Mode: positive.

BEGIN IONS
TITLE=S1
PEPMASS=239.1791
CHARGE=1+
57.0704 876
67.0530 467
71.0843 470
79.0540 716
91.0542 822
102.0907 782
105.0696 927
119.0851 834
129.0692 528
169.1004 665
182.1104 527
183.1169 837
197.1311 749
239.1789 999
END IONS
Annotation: Ion formula probably C18H23+. Retention time: 5.6 min.

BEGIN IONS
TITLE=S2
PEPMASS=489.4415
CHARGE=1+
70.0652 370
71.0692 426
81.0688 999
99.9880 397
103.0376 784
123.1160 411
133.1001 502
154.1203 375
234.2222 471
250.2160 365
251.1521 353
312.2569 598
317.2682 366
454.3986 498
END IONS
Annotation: Small ions: 123.1160 C9H15+, 70.0652 C4H8N+. Formula: undetermined. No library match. Retention time: 5.9 min.

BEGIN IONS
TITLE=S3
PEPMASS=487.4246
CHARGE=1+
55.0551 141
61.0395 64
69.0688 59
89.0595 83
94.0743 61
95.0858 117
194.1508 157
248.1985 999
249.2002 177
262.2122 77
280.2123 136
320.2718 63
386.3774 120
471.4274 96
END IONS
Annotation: Small ions: 95.0858 C7H11+, 89.0595 C4H9O2+. Formula: undetermined. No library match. Retention time: 6.0 min.

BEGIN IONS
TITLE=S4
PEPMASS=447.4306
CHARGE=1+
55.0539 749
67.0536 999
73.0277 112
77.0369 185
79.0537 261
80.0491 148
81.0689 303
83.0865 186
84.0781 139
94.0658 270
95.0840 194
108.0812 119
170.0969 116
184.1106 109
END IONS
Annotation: Ion formula probably C29H55N2O+. Confidence 0.66. Retention time: 6.0 min.
Peak assignments: 108.0812 = C7H10N+; 94.0658 = C6H8N+; 81.0689 = C6H9+; 80.0491 = C5H6N+; 79.0537 = C6H7+; 67.0536 = C5H7+; 55.0539 = C4H7+

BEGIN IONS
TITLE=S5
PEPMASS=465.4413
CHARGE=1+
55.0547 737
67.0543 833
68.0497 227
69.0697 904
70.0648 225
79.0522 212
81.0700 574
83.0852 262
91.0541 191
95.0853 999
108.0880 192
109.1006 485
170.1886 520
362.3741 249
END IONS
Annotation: Formula candidates: C29H57N2O2+ (71% of fragment height). If C29H57N2O2+: fragment formulas: 109.1006 C8H13+, 95.0853 C7H11+, 91.0541 C7H7+, 83.0852 C6H11+, 81.0700 C6H9+, 70.0648 C4H8N+, 69.0697 C5H9+, 68.0497 C4H6N+, 67.0543 C5H7+, 55.0547 C4H7+. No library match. Retention time: 6.0 min.

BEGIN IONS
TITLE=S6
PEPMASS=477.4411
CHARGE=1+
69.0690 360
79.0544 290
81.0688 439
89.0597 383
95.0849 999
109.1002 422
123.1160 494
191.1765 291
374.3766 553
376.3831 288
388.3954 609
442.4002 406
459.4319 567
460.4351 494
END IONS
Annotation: Ion formula probably C30H57N2O2+. A better scan would help confirm this. Confidence 0.77. Retention time: 6.2 min.
Peak assignments: 459.4319 = C30H55N2O+; 388.3954 = C27H50N+; 374.3766 = C26H48N+; 123.1160 = C9H15+; 109.1002 = C8H13+; 95.0849 = C7H11+; 79.0544 = C6H7+; 69.0690 = C5H9+

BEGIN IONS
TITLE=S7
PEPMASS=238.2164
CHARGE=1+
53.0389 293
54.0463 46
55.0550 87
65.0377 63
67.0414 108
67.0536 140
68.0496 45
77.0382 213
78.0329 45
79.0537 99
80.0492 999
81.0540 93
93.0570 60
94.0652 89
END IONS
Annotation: C15H28NO+; most likely C15H27NO as [M+H]+. No structure assigned. Confidence 0.79. Retention time: 6.4 min.
Peak assignments: 94.0652 = C6H8N+; 80.0492 = C5H6N+; 79.0537 = C6H7+; 78.0329 = C5H4N+; 77.0382 = C6H5+; 68.0496 = C4H6N+; 67.0536 = C5H7+; 65.0377 = C5H5+; 55.0550 = C4H7+; 53.0389 = C4H5+

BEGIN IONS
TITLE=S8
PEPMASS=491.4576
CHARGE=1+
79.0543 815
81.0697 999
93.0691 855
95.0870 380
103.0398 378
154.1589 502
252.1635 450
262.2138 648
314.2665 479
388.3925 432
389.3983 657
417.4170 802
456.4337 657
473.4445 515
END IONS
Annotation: Formula candidates: C31H59N2O2+ (42% of fragment height). The first would be C31H58N2O2 as [M+H]+. If C31H59N2O2+: fragment formulas: 473.4445 C31H57N2O+, 388.3925 C27H50N+, 154.1589 C10H20N+, 93.0691 C7H9+, 81.0697 C6H9+, 79.0543 C6H7+. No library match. Retention time: 6.4 min.

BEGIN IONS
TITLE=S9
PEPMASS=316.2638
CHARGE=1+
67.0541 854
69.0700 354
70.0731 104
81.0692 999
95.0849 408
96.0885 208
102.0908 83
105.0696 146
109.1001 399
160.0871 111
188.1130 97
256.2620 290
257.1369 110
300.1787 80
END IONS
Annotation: Ion formula probably C21H34NO+. Confidence 0.80. Retention time: 6.4 min.
Peak assignments: 105.0696 = C8H9+; 102.0908 = C5H12NO+; 95.0849 = C7H11+; 81.0692 = C6H9+; 69.0700 = C5H9+; 67.0541 = C5H7+

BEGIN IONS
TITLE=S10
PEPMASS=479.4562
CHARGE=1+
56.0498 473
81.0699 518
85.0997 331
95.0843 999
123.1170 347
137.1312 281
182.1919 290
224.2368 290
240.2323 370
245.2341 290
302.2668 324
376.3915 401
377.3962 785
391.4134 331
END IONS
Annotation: Small ions: 123.1170 C9H15+, 81.0699 C6H9+, 56.0498 C3H6N+. Formula: undetermined. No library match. Retention time: 6.7 min.

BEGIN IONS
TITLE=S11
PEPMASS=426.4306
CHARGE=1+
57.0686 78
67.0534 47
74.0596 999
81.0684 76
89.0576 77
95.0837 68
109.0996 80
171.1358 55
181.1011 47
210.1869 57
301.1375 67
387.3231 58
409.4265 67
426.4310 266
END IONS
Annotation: Ion formula probably C27H56NO2+. Confidence 0.81. Retention time: 6.8 min.
Peak assignments: 426.4310 = C27H56NO2+ precursor; 74.0596 = C3H8NO+; 67.0534 = C5H7+
Chance of each structure for C27H55NO2 [M+H]+: 1-hydroxy-2,2,6,6-tetramethyl-4-octadecoxypiperidine, CCCCCCCCCCCCCCCCCCOC1CC(C)(C)N(O)C(C)(C)C1, p=0.10; 2,2,6,6-tetramethyl-1-octadecoxypiperidin-4-ol, CCCCCCCCCCCCCCCCCCON1C(C)(C)CC(O)CC1(C)C, p=0.03; not listed, p=0.87

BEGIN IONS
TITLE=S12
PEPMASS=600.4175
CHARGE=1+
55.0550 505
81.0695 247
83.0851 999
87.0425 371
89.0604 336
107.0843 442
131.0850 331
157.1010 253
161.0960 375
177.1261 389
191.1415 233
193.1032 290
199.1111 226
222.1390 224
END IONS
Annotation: Small ions: 157.1010 C12H13+, 131.0850 C10H11+, 89.0604 C4H9O2+, 83.0851 C6H11+, 81.0695 C6H9+, 55.0550 C4H7+. Formula: undetermined. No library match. Retention time: 6.8 min.

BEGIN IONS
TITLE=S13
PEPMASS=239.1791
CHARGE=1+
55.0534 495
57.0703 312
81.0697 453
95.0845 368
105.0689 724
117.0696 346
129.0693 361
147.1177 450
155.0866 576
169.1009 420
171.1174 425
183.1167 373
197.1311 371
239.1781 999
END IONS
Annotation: Ion formula probably C18H23+. Confidence 0.57. Retention time: 7.1 min.
Peak assignments: 239.1781 = C18H23+ precursor; 183.1167 = C14H15+; 171.1174 = C13H15+; 169.1009 = C13H13+; 147.1177 = C11H15+; 129.0693 = C10H9+; 117.0696 = C9H9+; 105.0689 = C8H9+; 81.0697 = C6H9+; 57.0703 = C4H9+; 55.0534 = C4H7+

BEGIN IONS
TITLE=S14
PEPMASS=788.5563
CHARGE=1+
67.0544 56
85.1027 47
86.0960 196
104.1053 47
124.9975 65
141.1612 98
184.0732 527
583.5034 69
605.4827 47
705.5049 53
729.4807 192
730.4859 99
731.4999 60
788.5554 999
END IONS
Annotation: Ion formula probably C44H80NNaO7P+. Confidence 0.74. Retention time: 7.2 min.
Peak assignments: 788.5554 = C44H80NNaO7P+ precursor; 731.4999 = C41H73NaO7P+; 729.4807 = C41H71NaO7P+; 583.5034 = C37H68NaO3+; 86.0960 = C5H12N+; 67.0544 = C5H7+

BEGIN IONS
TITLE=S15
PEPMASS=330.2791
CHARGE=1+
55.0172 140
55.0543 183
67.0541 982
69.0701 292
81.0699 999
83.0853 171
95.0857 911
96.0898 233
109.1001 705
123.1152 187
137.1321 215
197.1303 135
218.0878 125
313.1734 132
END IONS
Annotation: Ion formula probably C22H36NO+. Confidence 0.88. Retention time: 7.3 min.
Peak assignments: 137.1321 = C10H17+; 95.0857 = C7H11+; 83.0853 = C6H11+; 81.0699 = C6H9+; 69.0701 = C5H9+; 67.0541 = C5H7+; 55.0543 = C4H7+; 55.0172 = C3H3O+

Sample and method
Sample origin: Tunicata
Mass spectrometer: 6545 Q-TOF LC/MS
Preparation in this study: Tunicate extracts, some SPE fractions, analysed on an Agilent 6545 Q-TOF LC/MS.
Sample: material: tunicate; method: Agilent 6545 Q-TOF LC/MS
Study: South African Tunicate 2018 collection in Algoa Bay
